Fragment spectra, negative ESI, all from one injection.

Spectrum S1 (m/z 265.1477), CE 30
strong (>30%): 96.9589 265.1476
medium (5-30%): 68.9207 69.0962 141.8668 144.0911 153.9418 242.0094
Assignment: Tentatively Dodecyl sulfate, CCCCCCCCCCCCOS(=O)(=O)O or a related isomer (C12H26O4S, [M-H]-).

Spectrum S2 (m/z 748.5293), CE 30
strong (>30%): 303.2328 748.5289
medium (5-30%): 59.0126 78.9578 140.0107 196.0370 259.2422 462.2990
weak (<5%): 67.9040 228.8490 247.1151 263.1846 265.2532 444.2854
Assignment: Ion formula C43H75NO7P-; adduct and structure open. A better scan would help confirm this.

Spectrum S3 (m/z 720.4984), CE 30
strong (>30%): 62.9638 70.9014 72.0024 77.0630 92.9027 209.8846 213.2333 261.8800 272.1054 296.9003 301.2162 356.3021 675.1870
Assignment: Ion formula probably C41H71NO7P-. Some main peaks are unassigned, so the spectrum may be mixed.

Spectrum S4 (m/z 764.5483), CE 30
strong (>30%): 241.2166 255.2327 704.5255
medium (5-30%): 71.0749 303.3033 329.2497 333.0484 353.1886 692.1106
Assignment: Ion formula probably C40H79NO10P-.

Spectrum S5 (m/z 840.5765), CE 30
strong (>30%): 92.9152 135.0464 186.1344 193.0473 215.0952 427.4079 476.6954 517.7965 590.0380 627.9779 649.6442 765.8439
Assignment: Ion formula probably C46H83NO10P-. Some main peaks are unassigned, so the spectrum may be mixed.

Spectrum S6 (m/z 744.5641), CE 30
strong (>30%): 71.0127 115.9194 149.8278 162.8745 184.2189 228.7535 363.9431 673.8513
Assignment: Ion formula probably C41H78NO10-. Some main peaks are unassigned, so the spectrum may be mixed.

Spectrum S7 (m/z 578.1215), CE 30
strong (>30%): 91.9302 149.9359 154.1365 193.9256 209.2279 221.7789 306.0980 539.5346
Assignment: Likely inorganic or metal-containing ion. Estimated probability 0.65.

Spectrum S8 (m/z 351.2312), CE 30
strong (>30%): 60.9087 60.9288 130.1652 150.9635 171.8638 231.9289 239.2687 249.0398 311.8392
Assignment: Ion formula probably C18H36ClO4-. Some main peaks are unassigned, so the spectrum may be mixed.

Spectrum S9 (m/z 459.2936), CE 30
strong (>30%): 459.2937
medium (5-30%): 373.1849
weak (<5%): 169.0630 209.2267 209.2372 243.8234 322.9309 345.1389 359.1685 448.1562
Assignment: Ion formula probably C28H43O3S-.

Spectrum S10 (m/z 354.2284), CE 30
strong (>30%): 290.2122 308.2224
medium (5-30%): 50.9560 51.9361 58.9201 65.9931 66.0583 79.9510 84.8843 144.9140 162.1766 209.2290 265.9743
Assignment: Ion formula probably C19H32NO5-. Some main peaks are unassigned, so the spectrum may be mixed.

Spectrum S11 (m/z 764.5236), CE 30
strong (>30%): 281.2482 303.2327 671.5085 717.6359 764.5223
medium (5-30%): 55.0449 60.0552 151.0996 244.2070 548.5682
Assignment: Ion formula probably C43H75NO8P-.

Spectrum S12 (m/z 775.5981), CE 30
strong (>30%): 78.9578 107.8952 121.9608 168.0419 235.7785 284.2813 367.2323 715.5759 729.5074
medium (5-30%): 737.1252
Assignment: Ion formula C42H84N2O8P-; adduct and structure open.

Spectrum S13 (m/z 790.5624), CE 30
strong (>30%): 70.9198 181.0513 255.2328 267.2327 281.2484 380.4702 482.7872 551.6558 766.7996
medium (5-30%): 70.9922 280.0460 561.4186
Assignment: Ion formula probably C42H81NO10P-.

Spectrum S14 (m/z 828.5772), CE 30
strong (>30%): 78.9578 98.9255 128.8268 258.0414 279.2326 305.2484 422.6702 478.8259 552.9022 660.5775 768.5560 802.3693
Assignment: Ion formula C45H83NO10P-; adduct and structure open.

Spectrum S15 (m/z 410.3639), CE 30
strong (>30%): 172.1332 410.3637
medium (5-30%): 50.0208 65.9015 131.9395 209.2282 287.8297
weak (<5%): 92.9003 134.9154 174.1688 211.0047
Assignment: Ion formula probably C25H48NO3-.

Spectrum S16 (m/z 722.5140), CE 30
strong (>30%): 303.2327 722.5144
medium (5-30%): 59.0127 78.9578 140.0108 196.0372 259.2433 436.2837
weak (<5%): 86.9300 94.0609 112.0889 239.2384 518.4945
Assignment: Ion formula C41H73NO7P-; adduct and structure open.

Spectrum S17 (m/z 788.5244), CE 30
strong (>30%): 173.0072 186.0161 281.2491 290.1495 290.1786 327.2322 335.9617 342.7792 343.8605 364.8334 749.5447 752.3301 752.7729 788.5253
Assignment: Likely the lipid PE 40:7 (C45H76NO8P, [M-H]-). Some main peaks are unassigned, so the spectrum may be mixed.

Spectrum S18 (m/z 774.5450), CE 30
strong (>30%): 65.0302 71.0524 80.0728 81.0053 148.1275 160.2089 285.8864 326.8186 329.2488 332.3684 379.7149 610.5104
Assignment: Ion C45H77NO7P-, likely [M-H]- of C45H78NO7P; structure open. Some main peaks are unassigned, so the spectrum may be mixed.

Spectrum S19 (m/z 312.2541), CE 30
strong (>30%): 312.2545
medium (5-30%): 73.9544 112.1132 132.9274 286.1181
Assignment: Ion formula probably C18H34NO3-.

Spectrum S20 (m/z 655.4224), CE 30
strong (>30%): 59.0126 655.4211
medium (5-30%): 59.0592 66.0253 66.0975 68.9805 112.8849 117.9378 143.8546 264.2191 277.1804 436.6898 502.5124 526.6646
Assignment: Ion formula probably C39H59O8-.

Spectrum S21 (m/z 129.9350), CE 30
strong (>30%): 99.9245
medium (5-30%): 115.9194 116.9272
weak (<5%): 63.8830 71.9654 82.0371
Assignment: Likely metal adduct ion. Estimated probability 0.66.

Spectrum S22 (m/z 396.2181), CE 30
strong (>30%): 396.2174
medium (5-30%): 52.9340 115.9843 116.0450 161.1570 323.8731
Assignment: Ion formula probably C24H30NO4-.

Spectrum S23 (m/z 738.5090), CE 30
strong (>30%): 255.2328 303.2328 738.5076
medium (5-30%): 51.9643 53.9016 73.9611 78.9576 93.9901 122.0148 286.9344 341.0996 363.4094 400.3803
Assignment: Ion formula C41H73NO8P-; adduct and structure open.

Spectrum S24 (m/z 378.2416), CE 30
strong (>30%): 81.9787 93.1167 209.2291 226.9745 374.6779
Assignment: Lipid SPBP 18:1;O2 (C18H38NO5P, [M-H]-); chains and positions are not fixed. Some main peaks are unassigned, so the spectrum may be mixed.

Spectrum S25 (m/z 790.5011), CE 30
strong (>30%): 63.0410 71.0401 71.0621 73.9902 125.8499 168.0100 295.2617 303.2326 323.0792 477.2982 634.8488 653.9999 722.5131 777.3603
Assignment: Ion formula probably C42H74NNaO9P-. This ion alone may not settle the call. Some main peaks are unassigned, so the spectrum may be mixed.

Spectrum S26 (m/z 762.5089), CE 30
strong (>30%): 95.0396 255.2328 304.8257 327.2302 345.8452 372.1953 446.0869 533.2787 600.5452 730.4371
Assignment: Ion formula probably C43H73NO8P-. Some main peaks are unassigned, so the spectrum may be mixed.

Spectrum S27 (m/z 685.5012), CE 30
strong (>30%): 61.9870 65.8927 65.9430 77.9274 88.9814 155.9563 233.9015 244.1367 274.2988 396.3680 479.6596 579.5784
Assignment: Likely inorganic or metal-containing ion. Estimated probability 0.65.

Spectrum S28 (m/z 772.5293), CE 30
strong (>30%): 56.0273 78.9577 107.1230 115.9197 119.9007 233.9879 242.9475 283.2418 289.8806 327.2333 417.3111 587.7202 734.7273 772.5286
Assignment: Likely the lipid PE O-40:8 (C45H76NO7P, [M-H]-).

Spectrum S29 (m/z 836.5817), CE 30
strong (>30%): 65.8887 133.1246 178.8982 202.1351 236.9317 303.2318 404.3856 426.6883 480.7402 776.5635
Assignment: Ion formula probably C47H83NO9P-.
